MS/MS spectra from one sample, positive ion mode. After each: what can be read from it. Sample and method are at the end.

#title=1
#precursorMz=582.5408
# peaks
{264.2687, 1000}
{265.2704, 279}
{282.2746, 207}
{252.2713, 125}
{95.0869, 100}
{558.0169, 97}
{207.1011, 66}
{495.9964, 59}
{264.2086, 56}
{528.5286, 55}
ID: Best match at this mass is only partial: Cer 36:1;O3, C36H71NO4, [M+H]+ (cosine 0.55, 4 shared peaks). Candidate ion formulas, none certain: C36H72NO4+ 0.22. Eluted at 14.5 min.

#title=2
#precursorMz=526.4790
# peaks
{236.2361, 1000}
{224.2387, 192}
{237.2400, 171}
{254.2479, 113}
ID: Best ion formula, uncertain: C32H64NO4+. This scan alone may not settle the call. (p = 0.80). Eluted at 14.7 min.
Assigned peaks: 254.2479 C16H32NO+; 236.2361 C16H30N+

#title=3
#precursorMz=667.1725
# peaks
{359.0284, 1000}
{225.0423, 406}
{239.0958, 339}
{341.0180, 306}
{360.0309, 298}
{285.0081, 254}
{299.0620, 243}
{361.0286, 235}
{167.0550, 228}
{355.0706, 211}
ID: Reads as siloxane background ion. (p = 0.95). Eluted at 14.7 min.

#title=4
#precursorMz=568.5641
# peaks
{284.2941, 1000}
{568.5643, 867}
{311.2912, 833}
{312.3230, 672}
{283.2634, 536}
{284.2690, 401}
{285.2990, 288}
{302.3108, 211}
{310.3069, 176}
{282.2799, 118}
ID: Not annotated. Eluted at 14.8 min.

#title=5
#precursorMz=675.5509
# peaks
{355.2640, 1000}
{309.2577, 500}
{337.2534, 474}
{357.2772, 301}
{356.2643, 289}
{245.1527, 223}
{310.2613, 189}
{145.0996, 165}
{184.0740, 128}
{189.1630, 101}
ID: Best ion formula, uncertain: C42H75O6+. This scan alone may not settle the call. Eluted at 14.8 min.

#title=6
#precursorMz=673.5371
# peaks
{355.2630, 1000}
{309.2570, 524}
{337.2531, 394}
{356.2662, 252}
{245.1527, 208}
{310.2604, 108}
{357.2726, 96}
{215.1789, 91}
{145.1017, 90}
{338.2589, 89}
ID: Best ion formula, uncertain: C42H73O6+. This spectrum alone may not be enough to confirm it. (p = 0.54). Eluted at 14.9 min.
Assigned peaks: 355.2630 C24H35O2+; 309.2570 C23H33+; 245.1527 C16H21O2+; 215.1789 C16H23+

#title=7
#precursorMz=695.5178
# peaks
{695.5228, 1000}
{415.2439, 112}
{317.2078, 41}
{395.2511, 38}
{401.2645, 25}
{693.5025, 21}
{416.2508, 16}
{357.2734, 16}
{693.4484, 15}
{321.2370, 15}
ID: Likely formula C42H72O6 ([M+Na]+, ion C42H72NaO6+). This ion alone may not settle the call. (p = 0.90). Eluted at 14.9 min.
Assigned peaks: 695.5228 C42H72NaO6+ (precursor); 416.2508 C23H37NaO5+•; 415.2439 C23H36NaO5+; 401.2645 C23H38NaO4+; 357.2734 C22H38NaO2+; 321.2370 C18H34NaO3+; 317.2078 C18H30NaO3+

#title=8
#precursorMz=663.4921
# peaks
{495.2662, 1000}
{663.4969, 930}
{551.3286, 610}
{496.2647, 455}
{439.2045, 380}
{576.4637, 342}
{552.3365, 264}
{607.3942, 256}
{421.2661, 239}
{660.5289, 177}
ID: Best ion formula, uncertain: C41H68NaO5+. Some main peaks are unassigned, so the spectrum may be mixed. Eluted at 14.9 min.

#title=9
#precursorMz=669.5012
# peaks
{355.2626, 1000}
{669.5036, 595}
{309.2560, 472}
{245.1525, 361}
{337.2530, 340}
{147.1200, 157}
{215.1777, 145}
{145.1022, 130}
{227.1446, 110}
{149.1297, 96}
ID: Best ion formula, uncertain: C40H70NaO6+. (p = 0.54). Eluted at 14.9 min.
Assigned peaks: 669.5036 C40H70NaO6+ (precursor); 355.2626 C24H35O2+; 309.2560 C23H33+; 245.1525 C16H21O2+; 215.1777 C16H23+

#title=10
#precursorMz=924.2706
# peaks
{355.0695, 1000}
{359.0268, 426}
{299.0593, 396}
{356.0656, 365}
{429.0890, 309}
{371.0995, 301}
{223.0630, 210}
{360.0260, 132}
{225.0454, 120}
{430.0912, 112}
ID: Reads as siloxane background ion. (p = 0.95). Eluted at 14.9 min.

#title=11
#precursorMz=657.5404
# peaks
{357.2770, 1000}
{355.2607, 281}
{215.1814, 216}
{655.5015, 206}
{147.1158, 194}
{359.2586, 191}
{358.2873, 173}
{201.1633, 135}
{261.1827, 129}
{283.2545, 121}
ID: Likely formula C42H72O5 ([M+H]+, ion C42H73O5+). (p = 0.78). Eluted at 14.9 min.
Candidates for C42H72O5 [M+H]+, with the chance of each: CCCCCCCCC=CCCCCCCCC(=O)OC1CCC2(C)C(CCC3C2CC(O)C2(C)C(C(C)CCC(=O)O)CCC32)C1 (0.17); CCCCCCCCC=CCCCCCCCC(=O)OC1CCC2(C)C(C1)CC(O)C1C2CCC2(C)C(C(C)CCC(=O)O)CCC12 (in silico) (0.12); CCCCCCCCC=CCCCCCCCC(=O)OC1CC2CC(O)CCC2(C)C2CCC3(C)C(C(C)CCC(=O)O)CCC3C12 (0.11); not listed (0.60)
Assigned peaks: 357.2770 C24H37O2+; 355.2607 C24H35O2+; 261.1827 C17H25O2+; 201.1633 C15H21+; 147.1158 C11H15+

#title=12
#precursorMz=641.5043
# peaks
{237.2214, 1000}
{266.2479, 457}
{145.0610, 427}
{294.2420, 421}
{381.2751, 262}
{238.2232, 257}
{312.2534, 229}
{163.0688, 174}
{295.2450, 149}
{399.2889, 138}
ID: Likely formula C36H68N2O7 ([M+H]+, ion C36H69N2O7+). This scan alone may not settle the call. (p = 0.81). Eluted at 14.9 min.
Candidates for C36H68N2O7 [M+H]+, with the chance of each: CC(C)CCCCCCCCCCCC(=O)OC(CCCCCCCCCCC(C)C)CC(=O)NCC(=O)NC(CO)C(=O)O (0.08); Topostin D (D640), CCCCCCCCCCCCCC(CC(=O)NCC(=O)NC(CO)C(=O)O)OC(=O)CCCCCCCCCCCC(C)C (0.07); NAGlySer 15:0/16:0, CCCCCCCCCCCCCCC(=O)OC(CCCCCCCC)CCCCCCC(=O)NCC(=O)NC(CO)C(=O)O (0.04); not listed (0.81)
Assigned peaks: 312.2534 C18H34NO3+; 294.2420 C18H32NO2+; 266.2479 C17H32NO+; 237.2214 C16H29O+; 145.0610 C5H9N2O3+

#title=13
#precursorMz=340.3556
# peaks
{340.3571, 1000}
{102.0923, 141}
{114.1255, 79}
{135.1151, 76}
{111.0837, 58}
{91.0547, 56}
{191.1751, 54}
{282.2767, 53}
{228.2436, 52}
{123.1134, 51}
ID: Best ion formula, uncertain: C22H46NO+. This scan alone may not settle the call. Eluted at 15.2 min.

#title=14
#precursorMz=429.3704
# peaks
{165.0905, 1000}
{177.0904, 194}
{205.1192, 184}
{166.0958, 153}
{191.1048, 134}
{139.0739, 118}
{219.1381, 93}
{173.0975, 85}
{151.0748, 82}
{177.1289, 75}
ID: The ion is C29H49O2+. Class: Prenol lipids. This scan alone may not settle the call. (p = 0.94). Eluted at 15.3 min.
Candidates for C29H48O2 [M+H]+, with the chance of each: C=C(C)CCCC(C)CCCC(C)CCCC1(C)CCc2c(C)c(O)c(C)c(C)c2O1 (0.30); C=C(C)C(CCC(C)CCCC(C)C)CCC1(C)CCc2c(C)c(O)c(C)c(C)c2O1 (0.03); not listed (0.67)
Assigned peaks: 219.1381 C14H19O2+; 177.0904 C11H13O2+; 165.0905 C10H13O2+; 151.0748 C9H11O2+; 139.0739 C8H11O2+

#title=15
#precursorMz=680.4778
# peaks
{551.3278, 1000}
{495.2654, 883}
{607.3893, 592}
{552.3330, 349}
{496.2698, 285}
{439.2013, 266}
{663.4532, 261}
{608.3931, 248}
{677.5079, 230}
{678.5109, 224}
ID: [M+NH4]+ of C42H63O4P, probably Tris(2,4-di-tert-butylphenyl)phosphate, CC(C)(C)c1ccc(OP(=O)(Oc2ccc(C(C)(C)C)cc2C(C)(C)C)Oc2ccc(C(C)(C)C)cc2C(C)(C)C)c(C(C)(C)C)c1. (p = 0.79). Eluted at 15.3 min.
Candidates for C42H63O4P [M+NH4]+, with the chance of each: Tris(2,4-di-tert-butylphenyl)phosphate, CC(C)(C)c1ccc(OP(=O)(Oc2ccc(C(C)(C)C)cc2C(C)(C)C)Oc2ccc(C(C)(C)C)cc2C(C)(C)C)c(C(C)(C)C)c1 (0.79); not listed (0.21)
Assigned peaks: 663.4532 C42H64O4P+ loss of NH3; 607.3893 C38H56O4P+ loss of C4H11N; 551.3278 C34H48O4P+; 495.2654 C30H40O4P+; 439.2013 C26H32O4P+

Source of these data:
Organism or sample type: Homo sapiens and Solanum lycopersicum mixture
Mass spectrometer: maXis
Serum percent: 0
Material: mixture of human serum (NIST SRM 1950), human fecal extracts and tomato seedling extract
Extract: 70/30 methanol/water, SPE Oasis HLB
Project: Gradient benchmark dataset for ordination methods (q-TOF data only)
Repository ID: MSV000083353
